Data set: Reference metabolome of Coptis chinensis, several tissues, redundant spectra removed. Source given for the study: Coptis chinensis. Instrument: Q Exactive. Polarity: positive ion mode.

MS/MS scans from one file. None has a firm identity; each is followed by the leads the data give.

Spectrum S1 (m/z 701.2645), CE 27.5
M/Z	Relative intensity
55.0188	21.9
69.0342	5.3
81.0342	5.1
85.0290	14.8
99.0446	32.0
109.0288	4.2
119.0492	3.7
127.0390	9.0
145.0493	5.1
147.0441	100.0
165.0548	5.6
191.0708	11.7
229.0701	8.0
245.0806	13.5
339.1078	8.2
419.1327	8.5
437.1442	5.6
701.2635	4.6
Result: Ranked ion formulas (unconfirmed): C32H45O17+ (score 0.82, explains 89%). If right, neutral C32H44O17, [M+H]+. By mass alone: 127.0390 C6H7O3+, 99.0446 C5H7O2+, 85.0290 C4H5O2+.

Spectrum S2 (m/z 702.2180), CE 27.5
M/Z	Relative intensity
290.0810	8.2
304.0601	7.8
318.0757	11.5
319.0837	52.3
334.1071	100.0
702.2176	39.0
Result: Fragment formulas: 334.1071 C20H16NO4+, 318.0757 C19H12NO4+. Tentative composition C37H36NO13+. (p = 0.61)

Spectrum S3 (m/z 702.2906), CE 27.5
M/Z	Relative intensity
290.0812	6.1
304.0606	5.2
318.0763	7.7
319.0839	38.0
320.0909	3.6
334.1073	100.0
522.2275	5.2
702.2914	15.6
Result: Ranked ion formulas (unconfirmed): C39H44NO11+ (score 0.52, explains 97%). If right, neutral C39H43NO11, [M+H]+. If C39H44NO11+: fragments: 334.1073 C20H16NO4+, 318.0763 C19H12NO4+, 290.0812 C18H12NO3+.

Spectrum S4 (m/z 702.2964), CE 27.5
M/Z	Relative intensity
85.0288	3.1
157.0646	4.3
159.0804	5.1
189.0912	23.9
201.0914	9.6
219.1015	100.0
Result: Tentatively COc1cc(C2c3cc(O)c(OC)cc3CC(CO)C2COC2OC(CO)C(O)C(O)C2OC2OC(CO)C(O)C(O)C2O)ccc1O or a related isomer (C32H44O16, [M+NH4]+). Likely class: Lignan glycosides. (p = 0.53).
Candidates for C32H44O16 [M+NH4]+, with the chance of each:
- COc1cc(C2c3cc(O)c(OC)cc3CC(CO)C2COC2OC(CO)C(O)C(O)C2OC2OC(CO)C(O)C(O)C2O)ccc1O 0.13
- Clemastanin B, COc1cc(CC2COC(c3ccc(OC4OC(CO)C(O)C(O)C4O)c(OC)c3)C2CO)ccc1OC1OC(CO)C(O)C(O)C1O 0.08
- not listed 0.79

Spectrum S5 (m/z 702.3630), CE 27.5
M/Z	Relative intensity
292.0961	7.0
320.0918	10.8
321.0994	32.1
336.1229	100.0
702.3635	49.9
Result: Ranked ion formulas (unconfirmed): C41H52NO9+ (score 0.37, explains 100%).

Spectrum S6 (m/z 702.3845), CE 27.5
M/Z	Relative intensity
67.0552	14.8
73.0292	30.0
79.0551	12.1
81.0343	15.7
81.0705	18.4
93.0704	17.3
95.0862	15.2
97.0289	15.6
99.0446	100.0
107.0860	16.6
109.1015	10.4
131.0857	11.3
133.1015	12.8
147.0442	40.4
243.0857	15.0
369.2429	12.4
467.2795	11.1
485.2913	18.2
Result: Tentative composition C38H56NO11+. (p = 0.58)

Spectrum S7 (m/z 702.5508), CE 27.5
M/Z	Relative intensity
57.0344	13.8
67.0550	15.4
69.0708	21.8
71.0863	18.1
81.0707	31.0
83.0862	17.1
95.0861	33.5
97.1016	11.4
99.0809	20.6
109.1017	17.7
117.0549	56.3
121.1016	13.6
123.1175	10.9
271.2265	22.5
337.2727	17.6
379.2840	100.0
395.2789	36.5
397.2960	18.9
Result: Ranked ion formulas (unconfirmed): C39H76NO9+ (score 0.64, explains 67%). If right, neutral C39H75NO9, [M+H]+. If C39H76NO9+: assigned ions: 379.2840 C23H39O4+, 117.0549 C5H9O3+, 95.0861 C7H11+, 81.0707 C6H9+.

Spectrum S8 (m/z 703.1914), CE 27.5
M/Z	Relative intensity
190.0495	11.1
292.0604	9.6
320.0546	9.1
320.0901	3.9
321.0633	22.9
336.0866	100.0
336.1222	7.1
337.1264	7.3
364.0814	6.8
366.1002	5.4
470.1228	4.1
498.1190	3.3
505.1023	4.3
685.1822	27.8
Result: Ranked ion formulas (unconfirmed): C30H37ClFN2O14+ (score 0.34, explains 100%). Neutral losses: H2O to 685.1822.
